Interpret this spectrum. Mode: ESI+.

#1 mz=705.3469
205.1008 100 C16H13+
233.0965 74 C17H13O+
332.1669 47 C10H26N3O9+
651.3269 42
389.1900 41
263.1439 21 C19H19O+
127.0886 13
320.1668 12
155.0840 11
223.1117 7 C16H15O+
What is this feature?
Tentative composition C33H49N6O11+. This ion alone may not settle the call. Elutes at 261 s.

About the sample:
Organism: Burkholderia
Acquired on: Orbitrap ID-X
Run details: medium: 2S4G; method: Orbitrap ID-X LC-MS/MS; extract: butanol
Data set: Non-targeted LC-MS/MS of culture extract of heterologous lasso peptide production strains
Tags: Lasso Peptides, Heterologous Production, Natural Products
